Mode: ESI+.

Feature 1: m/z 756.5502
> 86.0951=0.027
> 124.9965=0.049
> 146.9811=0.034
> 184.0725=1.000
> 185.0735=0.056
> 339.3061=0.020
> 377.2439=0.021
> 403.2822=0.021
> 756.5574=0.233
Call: Likely formula C42H78NO8P ([M+H]+, ion C42H79NO8P+). Class: Glycerophospholipids. A better scan would help confirm this. Confidence 0.91. It comes off at 10.3 min.
Fragment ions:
m/z 756.5574 C42H79NO8P+ (precursor)
m/z 184.0725 C5H15NO4P+

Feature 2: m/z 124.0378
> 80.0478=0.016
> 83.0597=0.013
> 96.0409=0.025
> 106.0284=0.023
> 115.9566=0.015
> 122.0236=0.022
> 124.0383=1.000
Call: Ion formula C6H6NO2+; adduct and structure open. A better scan would help confirm this. It comes off at 10.6 min.

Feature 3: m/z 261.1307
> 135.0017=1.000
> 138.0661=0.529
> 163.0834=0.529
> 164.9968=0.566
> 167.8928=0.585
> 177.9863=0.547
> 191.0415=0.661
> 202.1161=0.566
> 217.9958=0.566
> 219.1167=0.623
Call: No confident formula. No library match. It comes off at 10.1 min.

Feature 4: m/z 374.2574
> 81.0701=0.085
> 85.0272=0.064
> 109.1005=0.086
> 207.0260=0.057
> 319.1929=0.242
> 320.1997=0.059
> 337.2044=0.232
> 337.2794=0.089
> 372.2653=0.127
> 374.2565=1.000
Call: By mass alone: 109.1005 C8H13+, 81.0701 C6H9+. No confident formula. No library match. It comes off at 9.9 min.

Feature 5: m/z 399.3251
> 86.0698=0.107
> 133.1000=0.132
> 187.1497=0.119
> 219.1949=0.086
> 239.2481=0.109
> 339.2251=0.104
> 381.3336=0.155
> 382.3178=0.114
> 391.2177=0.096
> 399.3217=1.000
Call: Best ion formula, uncertain: C27H43O2+. It comes off at 10.2 min.

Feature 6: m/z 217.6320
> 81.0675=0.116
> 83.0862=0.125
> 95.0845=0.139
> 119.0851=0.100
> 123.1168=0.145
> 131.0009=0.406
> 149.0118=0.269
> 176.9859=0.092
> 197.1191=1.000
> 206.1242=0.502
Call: No confident formula. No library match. It comes off at 9.9 min.

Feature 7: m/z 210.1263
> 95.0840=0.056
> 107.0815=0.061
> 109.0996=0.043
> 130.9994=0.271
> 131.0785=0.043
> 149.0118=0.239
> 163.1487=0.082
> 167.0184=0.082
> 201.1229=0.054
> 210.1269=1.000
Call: No confident formula. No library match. It comes off at 10.2 min.

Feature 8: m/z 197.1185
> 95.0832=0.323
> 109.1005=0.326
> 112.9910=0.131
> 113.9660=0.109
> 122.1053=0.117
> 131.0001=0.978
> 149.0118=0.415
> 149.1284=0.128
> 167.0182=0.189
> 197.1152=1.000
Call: By mass alone: 109.1005 C8H13+. No confident formula. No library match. It comes off at 9.9 min.

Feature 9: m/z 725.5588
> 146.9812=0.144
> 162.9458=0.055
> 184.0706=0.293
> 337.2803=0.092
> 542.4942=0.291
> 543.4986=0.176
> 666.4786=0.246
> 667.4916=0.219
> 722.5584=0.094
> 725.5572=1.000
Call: Best ion formula, uncertain: C41H78N2O6P+. Confidence 0.68. It comes off at 10.1 min.
Fragment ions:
m/z 725.5572 C41H78N2O6P+ (precursor)
m/z 666.4786 C38H69NO6P+ (C3H9N lost)
m/z 337.2803 C20H37N2O2+
m/z 184.0706 C5H15NO4P+

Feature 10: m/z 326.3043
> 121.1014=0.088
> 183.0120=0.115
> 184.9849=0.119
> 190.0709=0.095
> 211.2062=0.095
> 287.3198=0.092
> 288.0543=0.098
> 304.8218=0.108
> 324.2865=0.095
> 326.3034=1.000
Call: Ion formula C20H40NO2+; adduct and structure open. It comes off at 9.9 min.

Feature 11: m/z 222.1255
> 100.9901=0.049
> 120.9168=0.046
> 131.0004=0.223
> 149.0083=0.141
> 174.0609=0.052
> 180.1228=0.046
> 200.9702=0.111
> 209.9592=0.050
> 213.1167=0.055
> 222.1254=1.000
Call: No confident formula. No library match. It comes off at 10.0 min.

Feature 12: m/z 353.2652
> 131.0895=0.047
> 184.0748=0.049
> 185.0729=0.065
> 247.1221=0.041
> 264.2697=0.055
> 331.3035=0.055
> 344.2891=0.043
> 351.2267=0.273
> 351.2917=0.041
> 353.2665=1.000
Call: Ion formula C19H38NaO4+; adduct and structure open. Another ion of the same compound would help confirm this. It comes off at 10.3 min.

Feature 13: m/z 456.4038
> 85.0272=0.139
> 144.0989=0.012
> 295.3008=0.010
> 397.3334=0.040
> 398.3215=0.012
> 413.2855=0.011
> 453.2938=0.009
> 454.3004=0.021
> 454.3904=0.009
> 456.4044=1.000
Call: Best ion formula, uncertain: C27H54NO4+. Class: Fatty Acyls. Confidence 0.89. It comes off at 10.3 min.
Fragment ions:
m/z 456.4044 C27H54NO4+ (precursor)
m/z 398.3215 C23H44NO4+ (C4H10 lost)
m/z 85.0272 C4H5O2+

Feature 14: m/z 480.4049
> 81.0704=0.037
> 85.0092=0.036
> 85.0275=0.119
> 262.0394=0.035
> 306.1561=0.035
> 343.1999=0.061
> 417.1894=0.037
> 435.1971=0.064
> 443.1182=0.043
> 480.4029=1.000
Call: Best ion formula, uncertain: C29H54NO4+. A better scan would help confirm this. It comes off at 9.9 min.

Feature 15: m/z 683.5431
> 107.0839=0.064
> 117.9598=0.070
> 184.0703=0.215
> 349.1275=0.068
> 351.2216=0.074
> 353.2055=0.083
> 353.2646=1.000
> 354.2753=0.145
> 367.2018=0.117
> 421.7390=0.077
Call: Ion formula C38H76NaO8+; adduct and structure open. A better scan would help confirm this. Confidence 0.93. It comes off at 10.3 min.
Fragment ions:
m/z 107.0839 C8H11+

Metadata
Species: Mus musculus
Instrument: maXis
Preparation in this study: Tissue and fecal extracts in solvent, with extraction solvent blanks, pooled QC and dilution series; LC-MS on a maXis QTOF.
Title: CalTech murine model autism study
